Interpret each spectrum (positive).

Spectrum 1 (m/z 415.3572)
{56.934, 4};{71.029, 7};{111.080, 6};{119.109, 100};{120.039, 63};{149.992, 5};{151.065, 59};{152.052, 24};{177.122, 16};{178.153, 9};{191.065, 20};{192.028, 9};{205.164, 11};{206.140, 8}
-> Composition C28H47O2+; not identified further. A better scan would help confirm this. Much of the strong signal is not assigned to this ion. Retention 1308 s.

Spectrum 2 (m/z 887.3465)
{314.318, 100};{441.353, 72};{469.295, 7} C29H41O5+;{644.697, 3};{870.253, 12};{870.600, 10}
-> Tentative composition C46H56NaO16+. Retention 1308 s.

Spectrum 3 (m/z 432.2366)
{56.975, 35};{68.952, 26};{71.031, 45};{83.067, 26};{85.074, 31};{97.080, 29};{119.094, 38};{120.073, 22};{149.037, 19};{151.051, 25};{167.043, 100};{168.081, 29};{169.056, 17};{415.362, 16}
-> No confident formula. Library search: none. Retention 1309 s.

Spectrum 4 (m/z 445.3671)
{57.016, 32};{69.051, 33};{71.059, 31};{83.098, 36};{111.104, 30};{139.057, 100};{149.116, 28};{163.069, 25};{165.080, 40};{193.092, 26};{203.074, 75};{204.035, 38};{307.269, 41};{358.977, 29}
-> No confident formula. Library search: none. Retention 1309 s.

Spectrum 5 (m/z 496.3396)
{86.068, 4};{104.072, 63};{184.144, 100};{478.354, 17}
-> Tentative composition C24H51NO7P+. A better scan would help confirm this. Retention 1309 s.

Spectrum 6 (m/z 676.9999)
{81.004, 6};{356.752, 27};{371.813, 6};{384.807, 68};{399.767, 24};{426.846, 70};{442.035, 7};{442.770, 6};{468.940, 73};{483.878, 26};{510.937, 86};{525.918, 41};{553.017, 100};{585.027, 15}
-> Likely inorganic or metal-containing ion. Retention 1309 s.

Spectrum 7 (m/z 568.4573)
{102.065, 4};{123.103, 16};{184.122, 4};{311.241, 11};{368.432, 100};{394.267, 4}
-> Composition C33H62NO6+; not identified further. A better scan would help confirm this. Retention 1309 s.

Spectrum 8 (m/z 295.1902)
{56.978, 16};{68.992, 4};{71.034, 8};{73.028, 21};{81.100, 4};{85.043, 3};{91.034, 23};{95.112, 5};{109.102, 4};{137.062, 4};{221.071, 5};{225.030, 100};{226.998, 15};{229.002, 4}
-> Tentative composition C17H27O4+. Much of the strong signal is not assigned to this ion. Retention 1309 s.

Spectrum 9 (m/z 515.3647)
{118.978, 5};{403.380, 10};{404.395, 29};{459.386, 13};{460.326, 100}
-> Composition C32H52O3P+; not identified further. A better scan would help confirm this. Retention 1309 s.

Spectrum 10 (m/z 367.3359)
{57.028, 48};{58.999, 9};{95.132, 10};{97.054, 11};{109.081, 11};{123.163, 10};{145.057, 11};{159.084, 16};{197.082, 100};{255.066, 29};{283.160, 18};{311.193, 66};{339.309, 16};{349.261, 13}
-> No confident formula. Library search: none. Retention 1309 s.

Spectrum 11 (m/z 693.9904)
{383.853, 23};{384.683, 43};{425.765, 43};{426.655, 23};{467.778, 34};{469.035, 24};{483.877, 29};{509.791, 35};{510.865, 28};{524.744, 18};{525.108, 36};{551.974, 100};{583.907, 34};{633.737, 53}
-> Likely inorganic or metal-containing ion. Retention 1309 s.

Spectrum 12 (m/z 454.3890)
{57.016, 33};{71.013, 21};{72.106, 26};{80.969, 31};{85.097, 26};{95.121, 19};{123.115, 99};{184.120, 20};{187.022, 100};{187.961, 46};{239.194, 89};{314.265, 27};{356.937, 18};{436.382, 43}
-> Tentative composition C27H52NO4+. Much of the strong signal is not assigned to this ion. Retention 1310 s.

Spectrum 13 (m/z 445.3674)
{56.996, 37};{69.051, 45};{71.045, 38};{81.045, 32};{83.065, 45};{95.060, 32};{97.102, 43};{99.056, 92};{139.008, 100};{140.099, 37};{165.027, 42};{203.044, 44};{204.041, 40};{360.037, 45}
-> No confident formula. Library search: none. Retention 1310 s.

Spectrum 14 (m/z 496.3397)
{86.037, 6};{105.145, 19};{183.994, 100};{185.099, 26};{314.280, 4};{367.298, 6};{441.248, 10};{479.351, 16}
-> Composition C24H51NO7P+; not identified further. Retention 1310 s.

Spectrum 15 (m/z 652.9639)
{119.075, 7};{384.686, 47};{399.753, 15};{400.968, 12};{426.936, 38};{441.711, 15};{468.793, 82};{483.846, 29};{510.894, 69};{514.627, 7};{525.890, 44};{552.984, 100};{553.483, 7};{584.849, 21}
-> Likely inorganic or metal-containing ion. Retention 1310 s.

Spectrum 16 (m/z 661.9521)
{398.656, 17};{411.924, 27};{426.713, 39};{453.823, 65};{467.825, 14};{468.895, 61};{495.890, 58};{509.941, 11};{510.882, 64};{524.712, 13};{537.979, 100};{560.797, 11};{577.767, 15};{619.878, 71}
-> Likely inorganic or metal-containing ion. Retention 1310 s.

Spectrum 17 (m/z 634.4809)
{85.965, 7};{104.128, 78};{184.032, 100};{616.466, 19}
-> Composition C34H69NO7P+; not identified further. A better scan would help confirm this. Retention 1310 s.

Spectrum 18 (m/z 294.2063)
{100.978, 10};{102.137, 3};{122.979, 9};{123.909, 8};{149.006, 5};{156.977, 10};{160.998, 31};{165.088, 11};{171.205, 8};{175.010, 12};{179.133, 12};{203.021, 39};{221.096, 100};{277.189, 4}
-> Tentative composition C17H28NO3+. Much of the strong signal is not assigned to this ion. Retention 1310 s.

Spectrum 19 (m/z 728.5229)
{86.105, 5};{133.050, 4};{184.097, 100} C9H14NO3+;{184.978, 24};{186.041, 12}
-> A weak lead: PC 32:3, C40H74NO8P, [M+H]+. Retention 1310 s.

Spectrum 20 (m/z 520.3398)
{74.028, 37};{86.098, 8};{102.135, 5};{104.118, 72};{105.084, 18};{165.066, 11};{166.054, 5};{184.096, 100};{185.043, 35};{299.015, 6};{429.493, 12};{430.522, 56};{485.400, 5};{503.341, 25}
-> Tentative composition C26H51NO7P+. Retention 1310 s.

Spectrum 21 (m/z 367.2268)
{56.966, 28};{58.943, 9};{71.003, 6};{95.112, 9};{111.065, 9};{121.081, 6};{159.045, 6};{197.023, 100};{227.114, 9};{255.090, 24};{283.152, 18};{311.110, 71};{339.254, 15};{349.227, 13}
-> Tentative composition C24H31O3+. Retention 1310 s.

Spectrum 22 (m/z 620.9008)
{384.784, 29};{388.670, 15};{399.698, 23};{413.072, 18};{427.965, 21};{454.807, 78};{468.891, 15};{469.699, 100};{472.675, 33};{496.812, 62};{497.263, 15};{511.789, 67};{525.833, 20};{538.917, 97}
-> Likely inorganic or metal-containing ion. Retention 1310 s.

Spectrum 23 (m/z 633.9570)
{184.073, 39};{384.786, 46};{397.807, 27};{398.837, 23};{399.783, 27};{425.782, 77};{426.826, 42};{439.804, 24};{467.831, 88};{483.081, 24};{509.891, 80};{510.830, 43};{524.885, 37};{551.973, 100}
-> Likely inorganic or metal-containing ion. Retention 1311 s.

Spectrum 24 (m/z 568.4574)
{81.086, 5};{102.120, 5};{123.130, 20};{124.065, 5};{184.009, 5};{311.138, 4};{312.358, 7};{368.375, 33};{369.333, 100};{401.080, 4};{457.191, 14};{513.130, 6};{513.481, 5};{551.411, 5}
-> Composition C33H62NO6+; not identified further. A better scan would help confirm this. Retention 1311 s.

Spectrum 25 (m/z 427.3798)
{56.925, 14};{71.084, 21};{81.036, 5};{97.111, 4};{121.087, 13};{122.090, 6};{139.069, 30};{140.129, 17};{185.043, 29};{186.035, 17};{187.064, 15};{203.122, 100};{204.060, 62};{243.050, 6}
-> Tentative composition C26H51O4+. A better scan would help confirm this. Much of the strong signal is not assigned to this ion. Retention 1311 s.

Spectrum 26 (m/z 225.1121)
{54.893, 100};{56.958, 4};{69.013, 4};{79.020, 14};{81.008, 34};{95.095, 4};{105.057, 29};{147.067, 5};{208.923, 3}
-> Composition C12H17O4+; not identified further. A better scan would help confirm this. Much of the strong signal is not assigned to this ion. Retention 1311 s.

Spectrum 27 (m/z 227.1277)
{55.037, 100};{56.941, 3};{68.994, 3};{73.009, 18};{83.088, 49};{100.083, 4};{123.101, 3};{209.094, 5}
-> Composition C12H19O4+; not identified further. A better scan would help confirm this. Much of the strong signal is not assigned to this ion. Retention 1311 s.

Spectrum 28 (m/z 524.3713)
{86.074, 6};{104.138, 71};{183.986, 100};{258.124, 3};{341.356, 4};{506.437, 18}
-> Tentative composition C26H55NO7P+. Retention 1311 s.

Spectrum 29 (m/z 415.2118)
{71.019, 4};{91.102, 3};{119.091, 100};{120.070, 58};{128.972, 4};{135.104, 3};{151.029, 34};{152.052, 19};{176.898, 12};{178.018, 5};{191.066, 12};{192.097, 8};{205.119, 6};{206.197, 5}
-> Tentative composition C24H31O6+. A better scan would help confirm this. Much of the strong signal is not assigned to this ion. Retention 1311 s.

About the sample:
Species: Homo sapiens
Instrument: Orbitrap Eclipse
This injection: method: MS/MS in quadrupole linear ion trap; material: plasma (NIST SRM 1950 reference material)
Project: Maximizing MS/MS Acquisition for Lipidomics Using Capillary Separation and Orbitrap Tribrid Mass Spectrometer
